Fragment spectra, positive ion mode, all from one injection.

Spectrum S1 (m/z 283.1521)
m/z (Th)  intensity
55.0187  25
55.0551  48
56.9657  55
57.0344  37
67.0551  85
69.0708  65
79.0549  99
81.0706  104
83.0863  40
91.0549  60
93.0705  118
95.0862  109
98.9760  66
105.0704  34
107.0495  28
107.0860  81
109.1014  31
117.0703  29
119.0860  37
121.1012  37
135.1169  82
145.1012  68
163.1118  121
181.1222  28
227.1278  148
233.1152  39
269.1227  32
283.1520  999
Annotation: Fragments with one fitting formula: 145.1012 C11H13+, 121.1012 C9H13+, 119.0860 C9H11+, 117.0703 C9H9+, 109.1014 C8H13+, 107.0860 C8H11+, 105.0704 C8H9+, 95.0862 C7H11+, 93.0705 C7H9+. Energy setting: 27.5.

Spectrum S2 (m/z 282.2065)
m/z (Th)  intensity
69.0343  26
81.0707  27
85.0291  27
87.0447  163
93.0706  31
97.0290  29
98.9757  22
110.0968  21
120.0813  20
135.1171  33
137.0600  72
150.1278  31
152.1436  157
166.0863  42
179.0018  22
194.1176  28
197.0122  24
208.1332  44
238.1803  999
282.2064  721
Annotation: Best ion formula, uncertain: C16H28NO3+. Confidence 0.79. Energy setting: 27.5.
Peak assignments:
- 87.0447: C4H7O2+
- 137.0600: C8H9O2+
- 152.1436: C10H18N+
- 166.0863: C9H12NO2+
- 208.1332: C12H18NO2+ (C4H10O lost)
- 238.1803: C14H24NO2+ (C2H4O lost)
- 282.2064: C16H28NO3+ precursor

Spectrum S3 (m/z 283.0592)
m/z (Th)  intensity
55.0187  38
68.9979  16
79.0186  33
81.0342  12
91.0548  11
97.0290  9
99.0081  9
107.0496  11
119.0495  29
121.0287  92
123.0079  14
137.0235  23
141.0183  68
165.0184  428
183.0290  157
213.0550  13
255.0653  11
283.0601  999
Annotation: Best ion formula, uncertain: C16H11O5+. Confidence 0.68. Energy setting: 27.5.
Peak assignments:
- 55.0187: C3H3O+
- 79.0186: C5H3O+
- 119.0495: C8H7O+
- 121.0287: C7H5O2+
- 137.0235: C7H5O3+
- 141.0183: C6H5O4+
- 165.0184: C8H5O4+
- 183.0290: C8H7O5+
- 283.0601: C16H11O5+ precursor

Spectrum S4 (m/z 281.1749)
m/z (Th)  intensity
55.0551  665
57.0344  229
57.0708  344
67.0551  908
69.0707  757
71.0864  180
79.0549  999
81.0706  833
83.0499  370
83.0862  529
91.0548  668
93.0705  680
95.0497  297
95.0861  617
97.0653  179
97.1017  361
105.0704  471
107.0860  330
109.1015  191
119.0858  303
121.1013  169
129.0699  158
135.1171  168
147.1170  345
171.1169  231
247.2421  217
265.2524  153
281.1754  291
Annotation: Best ion formula, uncertain: C16H25O4+. The call may need more than this one scan. Confidence 0.82. Energy setting: 27.5.
Peak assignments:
- 55.0551: C4H7+
- 57.0344: C3H5O+
- 57.0708: C4H9+
- 67.0551: C5H7+
- 69.0707: C5H9+
- 71.0864: C5H11+
- 79.0549: C6H7+
- 81.0706: C6H9+
- 83.0499: C5H7O+
- 83.0862: C6H11+
- 91.0548: C7H7+
- 93.0705: C7H9+
- 95.0497: C6H7O+
- 95.0861: C7H11+
- 97.0653: C6H9O+
- 97.1017: C7H13+
- 105.0704: C8H9+
- 107.0860: C8H11+
- 109.1015: C8H13+
- 119.0858: C9H11+
- 121.1013: C9H13+
- 129.0699: C10H9+
- 135.1171: C10H15+
- 147.1170: C11H15+
- 171.1169: C13H15+
- 281.1754: C16H25O4+ precursor

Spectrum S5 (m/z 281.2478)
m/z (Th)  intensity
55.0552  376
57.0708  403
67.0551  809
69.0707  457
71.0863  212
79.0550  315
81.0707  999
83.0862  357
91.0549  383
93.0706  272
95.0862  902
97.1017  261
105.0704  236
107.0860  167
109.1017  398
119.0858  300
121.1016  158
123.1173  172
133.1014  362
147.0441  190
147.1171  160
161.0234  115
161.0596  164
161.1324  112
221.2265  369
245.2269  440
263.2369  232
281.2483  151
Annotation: Ion formula C18H33O2+; adduct and structure open. Likely class: Fatty Acyls. Confidence 1.00. Energy setting: 27.5.
Peak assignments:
- 55.0552: C4H7+
- 57.0708: C4H9+
- 67.0551: C5H7+
- 69.0707: C5H9+
- 71.0863: C5H11+
- 79.0550: C6H7+
- 81.0707: C6H9+
- 83.0862: C6H11+
- 91.0549: C7H7+
- 93.0706: C7H9+
- 95.0862: C7H11+
- 97.1017: C7H13+
- 105.0704: C8H9+
- 107.0860: C8H11+
- 109.1017: C8H13+
- 119.0858: C9H11+
- 121.1016: C9H13+
- 123.1173: C9H15+
- 133.1014: C10H13+
- 147.1171: C11H15+
- 221.2265: C16H29+ (C2H4O2 lost)
- 245.2269: C18H29+ (2 H2O lost)
- 263.2369: C18H31O+ (H2O lost)
- 281.2483: C18H33O2+ precursor

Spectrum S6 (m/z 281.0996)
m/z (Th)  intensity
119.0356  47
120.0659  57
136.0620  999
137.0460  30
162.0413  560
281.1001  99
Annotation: [M+H]+ of C10H12N6O4; best candidate, uncertain: 3-hydroxy-2-(7H-purin-6-ylcarbamoylamino)butanoic acid, CC(O)C(NC(=O)Nc1ncnc2nc[nH]c12)C(=O)O. Confidence 0.66. Energy setting: 27.5.
Candidates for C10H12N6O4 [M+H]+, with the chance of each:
- 3-hydroxy-2-(7H-purin-6-ylcarbamoylamino)butanoic acid, CC(O)C(NC(=O)Nc1ncnc2nc[nH]c12)C(=O)O 0.66
- none of these 0.34
Peak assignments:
- 119.0356: C5H3N4+
- 120.0659: C4H10NO3+
- 136.0620: C5H6N5+
- 162.0413: C6H4N5O+
- 281.1001: C10H13N6O4+ precursor

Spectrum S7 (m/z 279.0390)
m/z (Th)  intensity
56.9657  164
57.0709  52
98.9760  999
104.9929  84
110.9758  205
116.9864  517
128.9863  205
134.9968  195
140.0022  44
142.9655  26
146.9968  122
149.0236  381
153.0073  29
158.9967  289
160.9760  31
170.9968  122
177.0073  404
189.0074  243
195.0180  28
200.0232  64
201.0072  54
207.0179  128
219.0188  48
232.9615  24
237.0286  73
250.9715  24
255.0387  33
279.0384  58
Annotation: Likely calcium adduct ion: CaC8H15O8+. Confidence 0.93. Energy setting: 27.5.

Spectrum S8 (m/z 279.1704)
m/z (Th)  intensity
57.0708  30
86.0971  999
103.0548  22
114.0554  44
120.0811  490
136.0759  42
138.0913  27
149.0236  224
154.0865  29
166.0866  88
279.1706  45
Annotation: Tentatively H-Leu-Phe-OH, CC(C)CC(N)C(=O)NC(Cc1ccccc1)C(=O)O or a related isomer (C15H22N2O3, [M+H]+). Confidence 0.51. Energy setting: 27.5.
Candidates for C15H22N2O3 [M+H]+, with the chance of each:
- H-Leu-Phe-OH, CC(C)CC(N)C(=O)NC(Cc1ccccc1)C(=O)O 0.51
- H-Ile-Phe, CCC(C)C(N)C(=O)NC(Cc1ccccc1)C(=O)O 0.06
- none of these 0.43
Peak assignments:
- 86.0971: C5H12N+
- 114.0554: C5H8NO2+
- 120.0811: C8H10N+
- 136.0759: C8H10NO+
- 149.0236: C8H5O3+
- 166.0866: C9H12NO2+
- 279.1706: C15H23N2O3+ precursor

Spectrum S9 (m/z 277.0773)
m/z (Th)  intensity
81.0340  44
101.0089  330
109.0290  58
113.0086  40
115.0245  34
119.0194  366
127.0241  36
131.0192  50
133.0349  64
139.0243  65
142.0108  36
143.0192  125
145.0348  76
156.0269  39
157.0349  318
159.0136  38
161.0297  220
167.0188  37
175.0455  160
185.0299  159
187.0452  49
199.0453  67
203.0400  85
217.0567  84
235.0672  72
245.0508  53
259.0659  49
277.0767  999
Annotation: Losses from the precursor: CH4O to 245.0508, C2H2O to 235.0672, C2H4O2 to 217.0567, C5H8O4 to 145.0348. Energy setting: 27.5.

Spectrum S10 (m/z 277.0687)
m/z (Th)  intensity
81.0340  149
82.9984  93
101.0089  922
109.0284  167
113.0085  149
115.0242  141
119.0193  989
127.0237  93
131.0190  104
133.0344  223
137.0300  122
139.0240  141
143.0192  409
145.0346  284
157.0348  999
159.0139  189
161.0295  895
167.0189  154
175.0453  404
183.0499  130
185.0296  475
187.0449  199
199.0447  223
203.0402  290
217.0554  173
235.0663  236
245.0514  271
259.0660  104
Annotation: Fragments with one fitting formula: 109.0284 C6H5O2+, 81.0340 C5H5O+. Energy setting: 27.5.

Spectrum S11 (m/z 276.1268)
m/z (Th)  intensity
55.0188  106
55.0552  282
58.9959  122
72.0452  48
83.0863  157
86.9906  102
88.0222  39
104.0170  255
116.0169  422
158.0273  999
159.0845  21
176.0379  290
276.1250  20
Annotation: Best ion formula, uncertain: C12H22NO4S+. Confidence 0.58. Energy setting: 27.5.
Peak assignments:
- 55.0188: C3H3O+
- 55.0552: C4H7+
- 58.9959: C2H3S+
- 72.0452: C3H6NO+
- 83.0863: C6H11+
- 86.9906: C3H3OS+
- 104.0170: C3H6NOS+
- 116.0169: C4H6NOS+
- 158.0273: C6H8NO2S+
- 176.0379: C6H10NO3S+
- 276.1250: C12H22NO4S+ precursor

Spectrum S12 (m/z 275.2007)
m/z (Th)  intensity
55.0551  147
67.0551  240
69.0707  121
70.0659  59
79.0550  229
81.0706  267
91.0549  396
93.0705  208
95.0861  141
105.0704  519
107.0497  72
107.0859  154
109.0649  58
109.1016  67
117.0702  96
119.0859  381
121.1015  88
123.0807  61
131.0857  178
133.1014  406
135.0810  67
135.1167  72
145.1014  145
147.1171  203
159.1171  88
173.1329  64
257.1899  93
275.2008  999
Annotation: Losses from the precursor: H2O to 257.1899. Fragments with one fitting formula: 173.1329 C13H17+, 159.1171 C12H15+, 147.1171 C11H15+, 145.1014 C11H13+, 135.1167 C10H15+, 135.0810 C9H11O+, 133.1014 C10H13+, 131.0857 C10H11+, 123.0807 C8H11O+, 121.1015 C9H13+, 119.0859 C9H11+, 117.0702 C9H9+, 109.1016 C8H13+, 109.0649 C7H9O+, 107.0859 C8H11+, 107.0497 C7H7O+, 105.0704 C8H9+, 95.0861 C7H11+. Energy setting: 27.5.

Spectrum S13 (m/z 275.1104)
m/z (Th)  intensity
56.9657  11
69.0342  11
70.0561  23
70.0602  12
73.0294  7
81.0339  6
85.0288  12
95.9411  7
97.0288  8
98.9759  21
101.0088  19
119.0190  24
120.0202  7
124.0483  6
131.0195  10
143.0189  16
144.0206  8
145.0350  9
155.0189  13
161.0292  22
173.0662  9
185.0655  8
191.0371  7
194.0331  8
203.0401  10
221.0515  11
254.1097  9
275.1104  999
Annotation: Fragments with one fitting formula: 97.0288 C5H5O2+, 85.0288 C4H5O2+, 81.0339 C5H5O+. Energy setting: 27.5.

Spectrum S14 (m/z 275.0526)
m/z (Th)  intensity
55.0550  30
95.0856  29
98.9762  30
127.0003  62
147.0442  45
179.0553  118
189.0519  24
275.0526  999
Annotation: Losses from the precursor: C3H2O3 to 189.0519. Candidate ion formulas, none certain: C12H12NaO6+ 0.11. Energy setting: 27.5.

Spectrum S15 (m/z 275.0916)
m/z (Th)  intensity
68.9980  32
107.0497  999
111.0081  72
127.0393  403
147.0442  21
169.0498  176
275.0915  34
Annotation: Likely phloretin, O=C(CCc1ccc(O)cc1)c1c(O)cc(O)cc1O (C15H14O5, [M+H]+). Likely class: Linear 1,3-diarylpropanoids. Confidence 0.89. Energy setting: 27.5.
Candidates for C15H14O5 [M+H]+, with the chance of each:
- phloretin, O=C(CCc1ccc(O)cc1)c1c(O)cc(O)cc1O 0.89
- none of these 0.11
Peak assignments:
- 107.0497: C7H7O+ hydroxybenzyl
- 111.0081: C5H3O3+
- 127.0393: C6H7O3+
- 169.0498: C8H9O4+
- 275.0915: C15H15O5+ precursor

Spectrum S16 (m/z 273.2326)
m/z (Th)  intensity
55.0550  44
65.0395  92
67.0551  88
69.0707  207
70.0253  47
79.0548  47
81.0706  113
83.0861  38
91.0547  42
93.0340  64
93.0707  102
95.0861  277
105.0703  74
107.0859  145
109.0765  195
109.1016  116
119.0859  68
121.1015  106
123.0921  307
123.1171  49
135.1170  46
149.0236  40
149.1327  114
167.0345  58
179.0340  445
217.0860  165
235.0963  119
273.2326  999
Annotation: Fragments with one fitting formula: 149.1327 C11H17+, 135.1170 C10H15+, 123.1171 C9H15+, 123.0921 C7H11N2+, 121.1015 C9H13+, 119.0859 C9H11+, 109.1016 C8H13+, 109.0765 C6H9N2+, 107.0859 C8H11+, 105.0703 C8H9+, 95.0861 C7H11+, 91.0547 C7H7+, 83.0861 C6H11+, 79.0548 C6H7+. Energy setting: 27.5.

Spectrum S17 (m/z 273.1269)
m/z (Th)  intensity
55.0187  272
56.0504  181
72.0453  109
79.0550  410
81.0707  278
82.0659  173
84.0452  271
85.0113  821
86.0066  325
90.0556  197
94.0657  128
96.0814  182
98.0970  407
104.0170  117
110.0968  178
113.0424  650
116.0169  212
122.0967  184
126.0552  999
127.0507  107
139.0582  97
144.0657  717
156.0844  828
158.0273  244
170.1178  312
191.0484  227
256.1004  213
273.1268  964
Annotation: Best ion formula, uncertain: C12H21N2O3S+. Confidence 0.50. Energy setting: 27.5.
Candidates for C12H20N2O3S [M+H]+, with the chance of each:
- CCC=CCC1NC(C(=O)NCCC(=O)O)CS1 (in silico) 0.13
- none of these 0.87
Peak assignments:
- 55.0187: C3H3O+
- 56.0504: C3H6N+
- 72.0453: C3H6NO+
- 79.0550: C6H7+
- 81.0707: C6H9+
- 82.0659: C5H8N+
- 84.0452: C4H6NO+
- 85.0113: C4H5S+
- 86.0066: C3H4NS+
- 90.0556: C3H8NO2+
- 94.0657: C6H8N+
- 96.0814: C6H10N+
- 98.0970: C6H12N+
- 104.0170: C3H6NOS+
- 110.0968: C7H12N+
- 113.0424: C6H9S+
- 116.0169: C4H6NOS+
- 122.0967: C8H12N+
- 126.0552: C6H8NO2+
- 127.0507: C5H7N2O2+
- 139.0582: C8H11S+
- 144.0657: C6H10NO3+
- 156.0844: C8H14NS+
- 158.0273: C6H8NO2S+
- 170.1178: C9H16NO2+
- 191.0484: C6H11N2O3S+ (C6H10 lost)
- 256.1004: C12H18NO3S+ (NH3 lost)
- 273.1268: C12H21N2O3S+ precursor

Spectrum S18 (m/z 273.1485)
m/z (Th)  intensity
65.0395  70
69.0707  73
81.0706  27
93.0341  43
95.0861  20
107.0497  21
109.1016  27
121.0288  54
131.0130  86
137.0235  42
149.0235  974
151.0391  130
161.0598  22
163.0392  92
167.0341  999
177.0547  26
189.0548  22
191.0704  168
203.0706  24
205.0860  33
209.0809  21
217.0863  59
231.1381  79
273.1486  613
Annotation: Ion C17H21O3+, likely [M+H]+ of C17H20O3; structure open. Confidence 0.75. Energy setting: 27.5.
Peak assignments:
- 65.0395: C5H5+
- 69.0707: C5H9+
- 93.0341: C6H5O+
- 121.0288: C7H5O2+
- 137.0235: C7H5O3+
- 149.0235: C8H5O3+
- 151.0391: C8H7O3+
- 163.0392: C9H7O3+
- 191.0704: C11H11O3+ (C6H10 lost)
- 217.0863: C13H13O3+ (C4H8 lost)
- 231.1381: C15H19O2+ (C2H2O lost)
- 273.1486: C17H21O3+ precursor

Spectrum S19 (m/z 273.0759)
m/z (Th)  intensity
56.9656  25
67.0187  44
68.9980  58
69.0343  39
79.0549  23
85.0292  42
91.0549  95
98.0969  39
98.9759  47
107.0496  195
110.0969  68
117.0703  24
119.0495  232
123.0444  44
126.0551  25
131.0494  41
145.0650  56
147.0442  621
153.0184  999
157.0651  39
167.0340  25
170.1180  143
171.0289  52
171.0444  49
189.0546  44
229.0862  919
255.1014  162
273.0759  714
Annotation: [M+H]+ of C15H12O5; probably Naringenin chalcone, O=C(C=Cc1ccc(O)cc1)c1c(O)cc(O)cc1O or a near isomer. Confidence 0.81. Energy setting: 27.5.
Candidates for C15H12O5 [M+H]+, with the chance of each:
- naringenin, O=C1CC(c2ccc(O)cc2)Oc2cc(O)cc(O)c21 0.30
- Naringenin chalcone, O=C(C=Cc1ccc(O)cc1)c1c(O)cc(O)cc1O 0.22
- none of these 0.48
Peak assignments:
- 67.0187: C4H3O+
- 68.9980: C3HO2+
- 85.0292: C4H5O2+
- 91.0549: C7H7+
- 107.0496: C7H7O+
- 119.0495: C8H7O+
- 123.0444: C7H7O2+
- 131.0494: C9H7O+
- 145.0650: C10H9O+
- 147.0442: C9H7O2+
- 153.0184: C7H5O4+
- 171.0289: C7H7O5+
- 171.0444: C11H7O2+
- 189.0546: C11H9O3+ (C4H4O2 lost)
- 229.0862: C14H13O3+ (CO2 lost)
- 273.0759: C15H13O5+ precursor

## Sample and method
Source given for the study: Rhynchosia volubilis
MS platform: Q Exactive
Project: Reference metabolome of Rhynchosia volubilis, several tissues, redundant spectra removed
